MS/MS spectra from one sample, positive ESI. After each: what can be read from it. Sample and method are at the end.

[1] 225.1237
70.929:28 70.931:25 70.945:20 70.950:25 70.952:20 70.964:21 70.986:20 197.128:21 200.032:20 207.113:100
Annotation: Formula candidates: C11H17N2O3+ 0.18. Precursor loses H2O to 207.113, CO to 197.128. Eluted at 3.3 min.

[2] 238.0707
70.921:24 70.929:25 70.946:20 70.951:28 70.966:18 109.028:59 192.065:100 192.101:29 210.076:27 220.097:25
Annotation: Ion formula C11H12NO5+; adduct and structure open. Much of the strong signal is not assigned to this ion. Eluted at 3.1 min.

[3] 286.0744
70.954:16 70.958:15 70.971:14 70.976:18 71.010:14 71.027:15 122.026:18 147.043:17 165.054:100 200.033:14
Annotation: Likely formula C12H15NO5S ([M+H]+, ion C12H16NO5S+). Much of the strong signal is not assigned to this ion. Eluted at 3.0 min.

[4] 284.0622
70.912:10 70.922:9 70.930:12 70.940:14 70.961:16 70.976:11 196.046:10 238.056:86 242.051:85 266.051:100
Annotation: Precursor loses H2O to 266.051, C2H2O to 242.051, CH2O2 to 238.056. Eluted at 3.8 min.

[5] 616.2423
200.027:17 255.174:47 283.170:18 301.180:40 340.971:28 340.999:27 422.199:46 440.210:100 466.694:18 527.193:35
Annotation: Formula candidates: C32H37F3N3O4S+ 0.31. Precursor loses C6H8O6 to 440.210. Eluted at 4.2 min.

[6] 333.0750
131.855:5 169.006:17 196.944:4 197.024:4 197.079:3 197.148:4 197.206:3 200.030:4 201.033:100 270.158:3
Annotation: Tentative composition C12H17N2O7S+. This scan alone may not settle the call. Eluted at 3.9 min.
Peaks: 201.033 = C7H9N2O3S+; 169.006 = C6H5N2O2S+
Chance of each structure for C12H16N2O7S [M+H]+: COC(=O)Cc1cn(C2OC(CO)C(O)C2O)c(=S)[nH]c1=O 0.32; not listed 0.68

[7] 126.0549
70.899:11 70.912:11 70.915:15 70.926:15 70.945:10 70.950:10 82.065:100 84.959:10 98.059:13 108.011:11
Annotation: Likely formula C6H7NO2 ([M+H]+, ion C6H8NO2+). Eluted at 4.3 min.
Peaks: 98.059 = C5H8NO+ (loss of CO); 82.065 = C5H8N+ (loss of CO2)

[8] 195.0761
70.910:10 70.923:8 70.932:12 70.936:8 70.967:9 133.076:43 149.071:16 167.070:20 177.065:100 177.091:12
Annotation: Likely formula C9H10N2O3 ([M+H]+, ion C9H11N2O3+). Eluted at 4.1 min.
Peaks: 177.065 = C9H9N2O2+ (loss of H2O); 149.071 = C8H9N2O+ (loss of CH2O2); 133.076 = C8H9N2+ (loss of CH2O3)

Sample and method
Organism or sample type: Homo sapiens
MS platform: LTQ Orbitrap
Material: urine
Method: positive ionization, DDA, LTQ Orbitrap
Treatment: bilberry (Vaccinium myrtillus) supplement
Time: 120 min
Study: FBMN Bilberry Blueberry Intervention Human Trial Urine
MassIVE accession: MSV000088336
